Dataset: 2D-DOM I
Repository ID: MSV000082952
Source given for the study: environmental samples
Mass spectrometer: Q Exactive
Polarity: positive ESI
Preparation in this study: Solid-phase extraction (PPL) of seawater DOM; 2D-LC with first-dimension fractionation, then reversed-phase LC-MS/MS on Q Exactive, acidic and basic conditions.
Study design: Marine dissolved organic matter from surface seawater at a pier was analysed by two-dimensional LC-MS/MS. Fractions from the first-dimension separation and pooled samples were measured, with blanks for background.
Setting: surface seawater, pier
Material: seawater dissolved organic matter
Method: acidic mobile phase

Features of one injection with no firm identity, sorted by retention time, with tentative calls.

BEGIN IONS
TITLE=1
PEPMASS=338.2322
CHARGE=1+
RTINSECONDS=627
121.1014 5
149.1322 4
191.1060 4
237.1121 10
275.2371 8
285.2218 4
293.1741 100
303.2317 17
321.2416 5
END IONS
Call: Best ion formula, uncertain: C19H32NO4+. Another ion of the same compound would help confirm this.

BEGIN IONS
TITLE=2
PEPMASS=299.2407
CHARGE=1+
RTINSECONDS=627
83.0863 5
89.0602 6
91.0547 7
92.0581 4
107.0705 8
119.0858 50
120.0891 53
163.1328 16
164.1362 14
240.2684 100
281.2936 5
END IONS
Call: Composition C17H32NO3+; not identified further. What was isolated is the M+1 isotope of that ion.

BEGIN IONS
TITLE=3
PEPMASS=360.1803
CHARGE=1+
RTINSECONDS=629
105.0339 40 C7H5O+
163.0753 100 C10H11O2+ (loss of C10H15NO3)
END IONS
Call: [M+NH4]+ of C20H22O5; best candidate, uncertain: Di(propylene glycol) dibenzoate, CC(COCC(C)OC(=O)c1ccccc1)OC(=O)c1ccccc1. Estimated probability 0.51.
Candidates for C20H22O5 [M+NH4]+, with the chance of each: Di(propylene glycol) dibenzoate, CC(COCC(C)OC(=O)c1ccccc1)OC(=O)c1ccccc1, p=0.51; 2-(2-benzoyloxypropoxy)propyl benzoate, CC(COC(=O)c1ccccc1)OCC(C)OC(=O)c1ccccc1, p=0.20; 2-(1-benzoyloxypropan-2-yloxy)propyl benzoate, CC(COC(=O)c1ccccc1)OC(C)COC(=O)c1ccccc1, p=0.11; 3-(3-benzoyloxypropoxy)propyl benzoate, O=C(OCCCOCCCOC(=O)c1ccccc1)c1ccccc1, p=0.05; other, p=0.13

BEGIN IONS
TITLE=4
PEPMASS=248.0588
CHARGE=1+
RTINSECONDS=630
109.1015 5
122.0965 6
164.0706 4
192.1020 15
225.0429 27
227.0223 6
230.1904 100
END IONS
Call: Likely siloxane background ion. A better scan would help confirm this. Estimated probability 0.93.

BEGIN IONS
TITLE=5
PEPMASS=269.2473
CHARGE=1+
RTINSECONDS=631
81.0705 22 C6H9+ (loss of C11H24O2)
83.0862 27 C6H11+ (loss of C11H22O2)
95.0861 38 C7H11+ (loss of C10H22O2)
107.0860 18 C8H11+ (loss of C9H22O2)
109.1016 100 C8H13+ (loss of C9H20O2)
111.1172 20 C8H15+ (loss of C9H18O2)
121.1015 23 C9H13+ (loss of C8H20O2)
123.1171 71 C9H15+ (loss of C8H18O2)
127.1120 23 C8H15O+ (loss of C9H18O)
135.1170 20 C10H15+ (loss of C7H18O2)
137.1326 41 C10H17+ (loss of C7H16O2)
149.1326 24
163.1482 20
191.1795 26 C14H23+ (loss of C3H10O2)
END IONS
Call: Ion C17H33O2+, likely [M+H]+ of C17H32O2; structure open. Estimated probability 0.83.

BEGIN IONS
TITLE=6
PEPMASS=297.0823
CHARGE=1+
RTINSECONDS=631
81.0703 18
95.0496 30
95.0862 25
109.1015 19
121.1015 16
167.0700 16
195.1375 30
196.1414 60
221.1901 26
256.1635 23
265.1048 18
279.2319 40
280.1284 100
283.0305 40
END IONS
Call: Small ions: 95.0496 C6H7O+, 81.0703 C6H9+. Formula: undetermined. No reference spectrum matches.

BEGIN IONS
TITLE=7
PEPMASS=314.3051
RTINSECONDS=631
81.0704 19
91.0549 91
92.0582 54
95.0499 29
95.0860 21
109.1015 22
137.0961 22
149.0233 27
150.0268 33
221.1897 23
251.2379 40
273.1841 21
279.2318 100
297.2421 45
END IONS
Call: Best ion formula, uncertain: C19H40NO2+. The call may need more than this one scan.

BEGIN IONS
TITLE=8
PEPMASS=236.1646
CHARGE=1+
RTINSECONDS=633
151.0629 25 C8H9NO2+•
159.0654 4
166.0864 49 C9H12NO2+ (loss of C5H10)
221.1410 2
236.1645 100 C14H22NO2+ (precursor)
END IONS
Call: [M+H]+ of C14H21NO2; best candidate, uncertain: Padimate A, CCCCCOC(=O)c1ccc(N(C)C)cc1. Class: Benzene and substituted derivatives. Estimated probability 0.63.
Candidates for C14H21NO2 [M+H]+, with the chance of each: Padimate A, CCCCCOC(=O)c1ccc(N(C)C)cc1, p=0.78; 3-methylbutyl 3-(dimethylamino)benzoate, CC(C)CCOC(=O)c1cccc(N(C)C)c1, p=0.04; other, p=0.18

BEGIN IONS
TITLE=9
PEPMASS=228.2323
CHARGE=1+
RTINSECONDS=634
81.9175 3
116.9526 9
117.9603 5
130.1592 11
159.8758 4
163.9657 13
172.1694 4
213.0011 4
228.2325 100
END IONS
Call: Ion C14H30NO+, likely [M+H]+ of C14H29NO; structure open.

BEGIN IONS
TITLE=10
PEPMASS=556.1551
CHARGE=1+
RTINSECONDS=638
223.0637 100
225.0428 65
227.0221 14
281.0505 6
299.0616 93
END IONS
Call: Likely siloxane background ion. Estimated probability 0.95.

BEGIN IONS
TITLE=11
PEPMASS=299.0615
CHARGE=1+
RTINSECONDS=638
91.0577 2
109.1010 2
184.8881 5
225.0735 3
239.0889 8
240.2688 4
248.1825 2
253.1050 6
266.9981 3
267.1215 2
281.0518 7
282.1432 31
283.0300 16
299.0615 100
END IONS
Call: Losses from the precursor: H2O to 281.0518. Formula: undetermined. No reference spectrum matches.

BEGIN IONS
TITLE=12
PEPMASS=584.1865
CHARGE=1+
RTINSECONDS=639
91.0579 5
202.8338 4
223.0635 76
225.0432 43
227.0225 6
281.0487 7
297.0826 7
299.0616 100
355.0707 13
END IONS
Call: Likely siloxane background ion. Estimated probability 0.95.

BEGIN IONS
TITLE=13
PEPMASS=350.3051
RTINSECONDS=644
109.1017 13 C8H13+
129.0698 32 C10H9+
143.0856 18 C11H11+
171.1169 85 C13H15+ (loss of C9H25NO2)
181.1012 23
185.1543 31 C11H21O2+ (loss of C11H19N)
199.1118 47
209.0959 32
227.1067 92
231.1375 12
273.1847 43
287.2384 28
305.1946 12
305.2477 100 C20H33O2+ (loss of C2H7N)
END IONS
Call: Best ion formula, uncertain: C22H40NO2+. Estimated probability 0.86.

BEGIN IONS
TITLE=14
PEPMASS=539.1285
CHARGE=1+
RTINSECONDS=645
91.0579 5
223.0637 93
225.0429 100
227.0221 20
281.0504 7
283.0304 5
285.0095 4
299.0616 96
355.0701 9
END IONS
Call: Likely siloxane background ion. Estimated probability 0.95.

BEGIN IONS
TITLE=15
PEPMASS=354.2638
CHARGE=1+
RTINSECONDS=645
109.1016 4 C8H13+
195.1381 97 C12H19O2+ (loss of C8H17NO2)
255.1590 100 C14H23O4+ (loss of C6H13N)
313.2137 94
END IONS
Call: Ion C20H36NO4+, likely [M+NH4]+ of C20H32O4; structure open. Estimated probability 0.87.

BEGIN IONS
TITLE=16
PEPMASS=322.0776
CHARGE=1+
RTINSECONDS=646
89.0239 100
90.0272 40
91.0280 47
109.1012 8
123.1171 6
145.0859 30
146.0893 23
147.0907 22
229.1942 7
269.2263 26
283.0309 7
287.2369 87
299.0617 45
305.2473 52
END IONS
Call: Likely siloxane background ion. A better scan would help confirm this. Estimated probability 0.83.

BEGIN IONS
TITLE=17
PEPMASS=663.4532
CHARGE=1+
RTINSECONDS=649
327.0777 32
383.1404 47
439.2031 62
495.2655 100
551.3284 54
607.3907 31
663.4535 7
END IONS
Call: Losses from the precursor: C4H8 to 607.3907. Candidate ion formulas, none certain: C42H64O4P+ (score 0.68, explains 94%); C44H59N2O3+ (score 0.09, explains 94%). Top candidate: [M+H]+ of C42H63O4P. If C42H64O4P+: assigned ions: 607.3907 C38H56O4P+, 551.3284 C34H48O4P+, 495.2655 C30H40O4P+, 439.2031 C26H32O4P+, 383.1404 C22H24O4P+, 327.0777 C18H16O4P+. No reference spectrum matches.

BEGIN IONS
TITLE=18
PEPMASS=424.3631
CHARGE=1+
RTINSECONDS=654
85.1019 16 C6H13+
89.0602 100
97.1015 5 C7H13+
111.1172 4 C8H15+
133.0860 58
151.0961 5 C6H15O4+
177.1115 12
239.1486 22 C10H23O6+ (loss of C12H27N)
257.2485 5
407.3361 23
END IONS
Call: Likely Laureth-5, CCCCCCCCCCCCOCCOCCOCCOCCOCCO or a close isomer (C22H46O6, [M+NH4]+). Class: Organooxygen compounds. Estimated probability 0.82.
Candidates for C22H46O6 [M+NH4]+, with the chance of each: Laureth-5, CCCCCCCCCCCCOCCOCCOCCOCCOCCO, p=0.82; other, p=0.18

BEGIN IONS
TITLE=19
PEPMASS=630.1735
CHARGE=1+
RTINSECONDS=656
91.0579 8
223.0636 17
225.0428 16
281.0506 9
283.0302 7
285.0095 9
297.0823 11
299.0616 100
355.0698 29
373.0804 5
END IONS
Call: Likely siloxane background ion. Estimated probability 0.95.

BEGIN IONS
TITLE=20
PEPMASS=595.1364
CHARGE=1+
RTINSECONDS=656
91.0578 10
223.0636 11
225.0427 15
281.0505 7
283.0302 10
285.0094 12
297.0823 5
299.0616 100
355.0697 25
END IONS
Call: Likely siloxane background ion. Estimated probability 0.95.

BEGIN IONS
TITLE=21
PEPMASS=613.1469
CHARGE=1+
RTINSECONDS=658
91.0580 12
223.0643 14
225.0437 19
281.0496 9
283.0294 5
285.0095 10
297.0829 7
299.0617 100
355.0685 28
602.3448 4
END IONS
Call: Likely siloxane background ion. Estimated probability 0.95.

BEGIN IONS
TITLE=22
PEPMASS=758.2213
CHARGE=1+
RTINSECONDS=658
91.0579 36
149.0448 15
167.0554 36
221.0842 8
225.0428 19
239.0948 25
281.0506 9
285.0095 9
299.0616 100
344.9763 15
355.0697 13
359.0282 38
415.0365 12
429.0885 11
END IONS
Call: Likely siloxane background ion. Estimated probability 0.95.

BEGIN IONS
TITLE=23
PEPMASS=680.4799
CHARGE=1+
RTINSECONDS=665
327.0779 15 C18H16O4P+
383.1404 33 C22H24O4P+
439.2032 56 C26H32O4P+
495.2657 100 C30H40O4P+ (loss of C12H27N)
551.3284 50 C34H48O4P+ (loss of C8H19N)
607.3909 49 C38H56O4P+ (loss of C4H11N)
663.4534 27 C42H64O4P+ (loss of NH3)
END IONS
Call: Likely Tris(2,4-di-tert-butylphenyl)phosphate, CC(C)(C)c1ccc(OP(=O)(Oc2ccc(C(C)(C)C)cc2C(C)(C)C)Oc2ccc(C(C)(C)C)cc2C(C)(C)C)c(C(C)(C)C)c1 (C42H63O4P, [M+NH4]+). Estimated probability 0.84.
Candidates for C42H63O4P [M+NH4]+, with the chance of each: Tris(2,4-di-tert-butylphenyl)phosphate, CC(C)(C)c1ccc(OP(=O)(Oc2ccc(C(C)(C)C)cc2C(C)(C)C)Oc2ccc(C(C)(C)C)cc2C(C)(C)C)c(C(C)(C)C)c1, p=0.84; other, p=0.16

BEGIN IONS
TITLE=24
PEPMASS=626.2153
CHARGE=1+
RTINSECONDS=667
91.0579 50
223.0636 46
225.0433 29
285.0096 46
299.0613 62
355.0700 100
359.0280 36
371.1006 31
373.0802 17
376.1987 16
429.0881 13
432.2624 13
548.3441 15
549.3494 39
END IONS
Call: Likely siloxane background ion. Estimated probability 0.95.

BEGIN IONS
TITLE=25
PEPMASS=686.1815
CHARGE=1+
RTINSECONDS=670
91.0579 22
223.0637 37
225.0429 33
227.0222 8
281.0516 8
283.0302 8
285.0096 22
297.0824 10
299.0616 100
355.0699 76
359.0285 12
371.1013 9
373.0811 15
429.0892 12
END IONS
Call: Likely siloxane background ion. Estimated probability 0.95.

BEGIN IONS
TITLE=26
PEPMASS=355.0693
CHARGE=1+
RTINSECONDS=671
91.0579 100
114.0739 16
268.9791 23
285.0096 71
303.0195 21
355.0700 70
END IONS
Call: Likely siloxane background ion. Estimated probability 0.95.

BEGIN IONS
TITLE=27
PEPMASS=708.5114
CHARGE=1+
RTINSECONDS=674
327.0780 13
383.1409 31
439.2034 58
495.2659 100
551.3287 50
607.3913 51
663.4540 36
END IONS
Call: Losses from the precursor: C2H7N to 663.4540. Candidate ion formulas, none certain: C44H71NO4P+ (score 0.13, explains 97%). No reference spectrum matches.

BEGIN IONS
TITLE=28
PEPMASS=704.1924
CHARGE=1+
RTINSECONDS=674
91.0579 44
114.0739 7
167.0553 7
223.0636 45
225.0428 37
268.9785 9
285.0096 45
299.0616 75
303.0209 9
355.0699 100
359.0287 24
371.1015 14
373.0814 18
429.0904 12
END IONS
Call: Likely siloxane background ion. Estimated probability 0.95.

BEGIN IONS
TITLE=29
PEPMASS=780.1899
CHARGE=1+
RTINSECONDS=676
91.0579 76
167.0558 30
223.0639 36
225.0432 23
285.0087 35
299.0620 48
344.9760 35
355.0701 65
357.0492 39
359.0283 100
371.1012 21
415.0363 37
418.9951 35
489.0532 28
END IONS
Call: Likely siloxane background ion. Estimated probability 0.95.
